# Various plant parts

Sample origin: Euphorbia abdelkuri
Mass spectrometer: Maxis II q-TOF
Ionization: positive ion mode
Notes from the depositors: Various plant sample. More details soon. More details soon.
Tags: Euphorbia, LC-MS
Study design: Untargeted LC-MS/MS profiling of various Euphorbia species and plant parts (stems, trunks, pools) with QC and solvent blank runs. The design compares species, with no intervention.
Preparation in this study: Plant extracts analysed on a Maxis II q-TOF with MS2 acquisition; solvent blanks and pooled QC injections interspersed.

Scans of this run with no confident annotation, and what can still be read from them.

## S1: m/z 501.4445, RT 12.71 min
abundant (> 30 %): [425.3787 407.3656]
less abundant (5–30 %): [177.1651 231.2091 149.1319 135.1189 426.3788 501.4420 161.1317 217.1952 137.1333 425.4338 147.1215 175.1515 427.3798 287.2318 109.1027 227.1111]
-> Small ions: 137.1333 C10H17+, 109.1027 C8H13+. Formula candidates: C32H57N2O2+, score 0.10.

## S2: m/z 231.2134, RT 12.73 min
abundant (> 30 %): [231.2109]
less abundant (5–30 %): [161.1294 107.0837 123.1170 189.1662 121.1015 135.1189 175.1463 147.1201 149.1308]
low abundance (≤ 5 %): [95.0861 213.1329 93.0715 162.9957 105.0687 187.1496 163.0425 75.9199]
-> Tentative composition C17H27+. This scan alone may not settle the call.

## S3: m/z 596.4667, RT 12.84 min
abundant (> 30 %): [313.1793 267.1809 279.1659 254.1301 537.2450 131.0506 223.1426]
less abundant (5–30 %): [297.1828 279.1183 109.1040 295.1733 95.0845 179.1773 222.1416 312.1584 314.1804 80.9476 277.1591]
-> Formula candidates: C31H67NO7P+, score 0.13.

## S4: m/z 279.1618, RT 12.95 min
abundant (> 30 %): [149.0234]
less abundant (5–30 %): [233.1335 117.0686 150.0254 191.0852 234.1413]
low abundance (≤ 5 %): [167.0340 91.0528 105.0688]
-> Ion C16H23O4+, likely [M+H]+ of C16H22O4; structure open. Confidence 0.99.
Fragment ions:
  117.0686 C9H9+
  149.0234 C8H5O3+
  167.0340 C8H7O4+
  191.0852 C15H11+
Structure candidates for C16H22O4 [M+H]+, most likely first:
  Dibutyl phthalate, CCCCOC(=O)c1ccccc1C(=O)OCCCC 0.30
  Diisobutyl phthalate, CC(C)COC(=O)c1ccccc1C(=O)OCC(C)C 0.11
  something else 0.59

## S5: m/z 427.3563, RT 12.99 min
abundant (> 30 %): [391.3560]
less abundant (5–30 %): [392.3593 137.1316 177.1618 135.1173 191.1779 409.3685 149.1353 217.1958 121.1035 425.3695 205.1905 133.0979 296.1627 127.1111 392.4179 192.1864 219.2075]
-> Tentative composition C29H47O2+.

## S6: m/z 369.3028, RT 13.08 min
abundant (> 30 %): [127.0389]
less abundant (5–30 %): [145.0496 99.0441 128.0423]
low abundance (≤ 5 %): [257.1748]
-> Ion C22H41O4+, likely [M+H]+ of C22H40O4; structure open. Confidence 0.74.
Fragment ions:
  99.0441 C5H7O2+
  127.0389 C6H7O3+
  145.0496 C6H9O4+
  257.1748 C14H25O4+

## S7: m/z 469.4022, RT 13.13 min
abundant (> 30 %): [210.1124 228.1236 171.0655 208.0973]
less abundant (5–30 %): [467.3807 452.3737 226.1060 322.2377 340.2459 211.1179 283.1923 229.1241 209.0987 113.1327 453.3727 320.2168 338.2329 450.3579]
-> Tentative composition C27H53N2O4+. This scan alone may not settle the call. Confidence 0.65.
Fragment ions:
  113.1327 C8H17+
  171.0655 C8H11O4+
  208.0973 C11H14NO3+
  210.1124 C11H16NO3+
  226.1060 C11H16NO4+
  228.1236 C11H18NO4+
  283.1923 C16H27O4+
  340.2459 C19H34NO4+
  452.3737 C27H50NO4+
  453.3727 C26H49N2O4+

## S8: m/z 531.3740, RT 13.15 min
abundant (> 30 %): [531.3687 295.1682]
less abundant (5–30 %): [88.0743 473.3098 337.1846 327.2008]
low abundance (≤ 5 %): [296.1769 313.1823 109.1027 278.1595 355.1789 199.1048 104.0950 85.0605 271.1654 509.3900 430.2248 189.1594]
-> Small ions: 109.1027 C8H13+, 88.0743 C4H10NO+.

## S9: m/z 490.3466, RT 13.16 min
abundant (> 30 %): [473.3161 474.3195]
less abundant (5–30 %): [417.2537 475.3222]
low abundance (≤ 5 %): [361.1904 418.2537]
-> Precursor loses NH3 to 473.3161. Formula candidates: C36H44N+, score 0.45.

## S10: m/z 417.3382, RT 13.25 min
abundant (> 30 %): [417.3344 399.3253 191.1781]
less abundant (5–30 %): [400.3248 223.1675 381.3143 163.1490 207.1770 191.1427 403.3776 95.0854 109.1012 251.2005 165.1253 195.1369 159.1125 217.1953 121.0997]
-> The ion is C27H45O3+. This scan alone may not settle the call. Confidence 0.94.
Fragment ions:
  95.0854 C7H11+
  109.1012 C8H13+
  121.0997 C9H13+
  163.1490 C12H19+
  165.1253 C11H17O+
  191.1427 C13H19O+
  191.1781 C14H23+
  195.1369 C12H19O2+
  217.1953 C16H25+
  223.1675 C14H23O2+
  251.2005 C16H27O2+
  381.3143 C27H41O+
  399.3253 C27H43O2+
  417.3344 C27H45O3+ precursor
Structure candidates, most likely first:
  Secalciferol, C=C1CCC(O)CC1=CC=C1CCCC2(C)C1CCC2C(C)CCC(O)C(C)(C)O as [M+H]+ 0.13
  Tacalcitol, C=C1C(=CC=C2CCCC3(C)C2CCC3C(C)CCC(O)C(C)C)CC(O)CC1O as [M+H]+ 0.06
  astropectenol B, CC(C)CCCC(C)C1CC2(O)OOC3CC4CC(O)CCC4(C)C4CCC1(C)C2C34 as [M+H-H2O]+ 0.04
  C=C1CCC(O)(OO)CC1=CC=C1CCCC2(C)C1CCC2C(C)CCCC(C)C as [M+H]+ 0.03
  something else 0.74

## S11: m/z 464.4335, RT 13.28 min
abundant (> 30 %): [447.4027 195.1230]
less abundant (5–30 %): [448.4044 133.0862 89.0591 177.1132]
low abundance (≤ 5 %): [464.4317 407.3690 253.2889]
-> Tentatively 2-[2-[2-(2-octadecoxyethoxy)ethoxy]ethoxy]ethanol, CCCCCCCCCCCCCCCCCCOCCOCCOCCOCCO or a related isomer (C26H54O5, [M+NH4]+). Confidence 0.56.
Fragment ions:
  195.1230 C8H19O5+
  447.4027 C26H55O5+
  464.4317 C26H58NO5+ precursor
Structure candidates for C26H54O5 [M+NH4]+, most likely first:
  2-[2-[2-(2-octadecoxyethoxy)ethoxy]ethoxy]ethanol, CCCCCCCCCCCCCCCCCCOCCOCCOCCOCCO 0.56
  something else 0.44

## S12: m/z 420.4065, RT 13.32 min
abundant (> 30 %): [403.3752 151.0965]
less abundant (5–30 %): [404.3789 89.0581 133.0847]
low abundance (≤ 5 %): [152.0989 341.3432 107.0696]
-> Tentatively 2-[2-(2-octadecoxyethoxy)ethoxy]ethanol, CCCCCCCCCCCCCCCCCCOCCOCCOCCO or a related isomer (C24H50O4, [M+NH4]+). Confidence 0.51.
Fragment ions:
  151.0965 C6H15O4+
  403.3752 C24H51O4+
Structure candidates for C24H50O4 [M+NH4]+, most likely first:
  2-[2-(2-octadecoxyethoxy)ethoxy]ethanol, CCCCCCCCCCCCCCCCCCOCCOCCOCCO 0.51
  CC(C)CCCCCCCCCCCCCCCOCCOCCOCCO (in silico) 0.03
  something else 0.46

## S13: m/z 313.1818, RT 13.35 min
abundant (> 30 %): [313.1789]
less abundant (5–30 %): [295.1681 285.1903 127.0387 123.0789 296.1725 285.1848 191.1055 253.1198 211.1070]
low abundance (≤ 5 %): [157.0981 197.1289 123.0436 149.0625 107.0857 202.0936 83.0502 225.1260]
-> Tentative composition C20H25O3+. Confidence 0.82.
Fragment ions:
  83.0502 C5H7O+
  107.0857 C8H11+
  123.0436 C7H7O2+
  123.0789 C8H11O+
  127.0387 C6H7O3+
  191.1055 C12H15O2+
  225.1260 C16H17O+
  253.1198 C17H17O2+
  285.1848 C19H25O2+
  313.1789 C20H25O3+ precursor

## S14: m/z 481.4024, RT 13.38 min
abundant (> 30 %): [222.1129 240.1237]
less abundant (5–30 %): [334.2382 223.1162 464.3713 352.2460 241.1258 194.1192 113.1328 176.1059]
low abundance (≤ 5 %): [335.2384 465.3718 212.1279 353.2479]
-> Tentative composition C28H53N2O4+. This scan alone may not settle the call. Confidence 0.79.
Fragment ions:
  113.1328 C8H17+
  176.1059 C11H14NO+
  194.1192 C11H16NO2+
  212.1279 C11H18NO3+
  222.1129 C12H16NO3+
  240.1237 C12H18NO4+
  352.2460 C20H34NO4+
  464.3713 C28H50NO4+

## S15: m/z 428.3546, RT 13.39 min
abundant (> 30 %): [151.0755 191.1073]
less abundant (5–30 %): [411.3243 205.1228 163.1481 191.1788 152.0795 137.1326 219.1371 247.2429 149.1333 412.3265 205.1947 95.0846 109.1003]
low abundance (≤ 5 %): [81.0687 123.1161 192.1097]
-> Likely gamma-Tocotrienol, CC(C)=CCCC(C)=CCCC(C)=CCCC1(C)CCc2cc(O)c(C)c(C)c2O1 or a close isomer (C28H42O2, [M+NH4]+). Likely class: Prenol lipids. Confidence 0.78.
Fragment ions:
  81.0687 C6H9+
  95.0846 C7H11+
  109.1003 C8H13+
  123.1161 C9H15+
  137.1326 C10H17+
  149.1333 C11H17+
  151.0755 C9H11O2+
  163.1481 C12H19+
  191.1073 C12H15O2+
  191.1788 C14H23+
  205.1228 C13H17O2+
  205.1947 C15H25+
  219.1371 C14H19O2+
  247.2429 C18H31+
  411.3243 C28H43O2+
Structure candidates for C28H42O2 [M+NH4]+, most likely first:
  gamma-Tocotrienol, CC(C)=CCCC(C)=CCCC(C)=CCCC1(C)CCc2cc(O)c(C)c(C)c2O1 0.18
  beta-Tocotrienol, CC(C)=CCCC(C)=CCCC(C)=CCCC1(C)CCc2c(C)c(O)cc(C)c2O1 0.18
  CC(C)=CCCC(C)=CCCC(C)=CCCC1(C)CCc2c(cc(C)c(O)c2C)O1 0.04
  COc1ccc2c(c1C)CCC(C)(CCC=C(C)CCC=C(C)CCC=C(C)C)O2 0.03
  something else 0.57

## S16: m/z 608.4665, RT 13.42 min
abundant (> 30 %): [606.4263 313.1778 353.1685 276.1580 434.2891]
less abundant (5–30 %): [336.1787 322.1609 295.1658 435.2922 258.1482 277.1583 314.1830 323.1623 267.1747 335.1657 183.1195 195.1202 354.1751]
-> Tentative composition C34H62N3O6+. Another ion of the same compound would help confirm this. Confidence 0.64.
Fragment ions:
  258.1482 C16H20NO2+
  267.1747 C19H23O+
  277.1583 C20H21O+
  336.1787 C18H26NO5+
  353.1685 C17H25N2O6+
  434.2891 C25H40NO5+

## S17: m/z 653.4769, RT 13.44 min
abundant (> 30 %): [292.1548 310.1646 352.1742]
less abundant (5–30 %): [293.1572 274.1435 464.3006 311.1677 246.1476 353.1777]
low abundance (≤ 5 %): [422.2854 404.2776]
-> Ion C36H65N2O8+, likely [M+NH4]+ of C36H61NO8; structure open. Confidence 0.72.
Fragment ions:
  246.1476 C15H20NO2+
  274.1435 C16H20NO3+
  292.1548 C16H22NO4+
  310.1646 C16H24NO5+
  352.1742 C18H26NO6+
  464.3006 C26H42NO6+

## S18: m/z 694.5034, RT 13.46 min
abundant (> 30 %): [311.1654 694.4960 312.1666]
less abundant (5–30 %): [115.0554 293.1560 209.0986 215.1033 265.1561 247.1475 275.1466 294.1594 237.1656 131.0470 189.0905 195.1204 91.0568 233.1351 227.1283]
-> Tentative composition C38H68N3O8+. Another ion of the same compound would help confirm this. Confidence 0.63.
Fragment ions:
  115.0554 C9H7+
  189.0905 C12H13O2+
  215.1033 C9H15N2O4+
  227.1283 C12H19O4+
  233.1351 C11H21O5+
  237.1656 C18H21+
  247.1475 C19H19+
  275.1466 C13H23O6+
  294.1594 C18H20N3O+
  311.1654 C20H23O3+
  694.4960 C38H68N3O8+ precursor

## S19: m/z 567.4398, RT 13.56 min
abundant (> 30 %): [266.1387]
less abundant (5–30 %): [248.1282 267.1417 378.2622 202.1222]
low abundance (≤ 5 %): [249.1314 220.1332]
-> Ion C32H59N2O6+, likely [M+NH4]+ of C32H55NO6; structure open. Confidence 0.75.
Fragment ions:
  202.1222 C13H16NO+
  248.1282 C14H18NO3+
  266.1387 C14H20NO4+
  378.2622 C22H36NO4+

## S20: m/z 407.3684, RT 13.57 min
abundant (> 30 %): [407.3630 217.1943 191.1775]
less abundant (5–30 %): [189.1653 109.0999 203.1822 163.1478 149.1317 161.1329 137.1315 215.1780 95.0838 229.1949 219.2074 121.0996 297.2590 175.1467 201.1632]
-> The ion is C30H47+. This scan alone may not settle the call. Confidence 0.95.
Fragment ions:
  95.0838 C7H11+
  109.0999 C8H13+
  121.0996 C9H13+
  137.1315 C10H17+
  149.1317 C11H17+
  161.1329 C12H17+
  163.1478 C12H19+
  175.1467 C13H19+
  189.1653 C14H21+
  191.1775 C14H23+
  201.1632 C15H21+
  215.1780 C16H23+
  217.1943 C16H25+
  229.1949 C17H25+
  297.2590 C22H33+
  407.3630 C30H47+ precursor

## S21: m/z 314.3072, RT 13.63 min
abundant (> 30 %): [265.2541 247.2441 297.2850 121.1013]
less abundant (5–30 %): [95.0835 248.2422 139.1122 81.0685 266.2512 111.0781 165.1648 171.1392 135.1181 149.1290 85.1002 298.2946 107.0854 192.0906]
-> Tentatively the lipid FA 18:1 methyl ester (C19H36O2, [M+NH4]+). Confidence 0.57.
Fragment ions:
  81.0685 C6H9+
  85.1002 C6H13+
  95.0835 C7H11+
  107.0854 C8H11+
  121.1013 C9H13+
  135.1181 C10H15+
  139.1122 C9H15O+
  165.1648 C12H21+
  171.1392 C10H19O2+
  247.2441 C18H31+
  265.2541 C18H33O+

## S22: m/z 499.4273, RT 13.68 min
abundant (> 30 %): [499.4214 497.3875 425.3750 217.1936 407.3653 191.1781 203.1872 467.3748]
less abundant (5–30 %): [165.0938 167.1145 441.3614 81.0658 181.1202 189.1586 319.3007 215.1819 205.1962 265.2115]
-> Tentative composition C32H55N2O2+. Another ion of the same compound would help confirm this. Confidence 0.63.
Fragment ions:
  181.1202 C11H17O2+
  189.1586 C9H21N2O2+
  191.1781 C14H23+
  205.1962 C15H25+
  217.1936 C16H25+
  319.3007 C22H39O+
  425.3750 C30H49O+
  499.4214 C32H55N2O2+ precursor

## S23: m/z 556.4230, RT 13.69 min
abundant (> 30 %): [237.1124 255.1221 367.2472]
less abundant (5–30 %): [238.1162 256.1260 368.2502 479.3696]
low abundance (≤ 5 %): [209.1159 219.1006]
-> Tentative composition C31H58NO7+. This scan alone may not settle the call. Confidence 0.74.
Fragment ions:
  237.1124 C13H17O4+
  255.1221 C13H19O5+
  367.2472 C21H35O5+
  479.3696 C29H51O5+

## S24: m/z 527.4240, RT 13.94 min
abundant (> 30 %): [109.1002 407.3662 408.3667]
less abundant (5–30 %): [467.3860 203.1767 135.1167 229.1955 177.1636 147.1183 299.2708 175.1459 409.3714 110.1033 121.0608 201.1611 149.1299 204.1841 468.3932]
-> No annotation.

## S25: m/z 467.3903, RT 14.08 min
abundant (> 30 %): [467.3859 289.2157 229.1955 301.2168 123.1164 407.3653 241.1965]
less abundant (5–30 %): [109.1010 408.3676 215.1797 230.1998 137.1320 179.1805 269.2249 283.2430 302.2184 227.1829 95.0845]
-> The ion is C32H51O2+. This scan alone may not settle the call. Confidence 0.95.
Fragment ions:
  95.0845 C7H11+
  109.1010 C8H13+
  123.1164 C9H15+
  137.1320 C10H17+
  179.1805 C13H23+
  215.1797 C16H23+
  229.1955 C17H25+
  241.1965 C18H25+
  269.2249 C20H29+
  283.2430 C21H31+
  289.2157 C19H29O2+
  301.2168 C20H29O2+
  407.3653 C30H47+
  467.3859 C32H51O2+ precursor
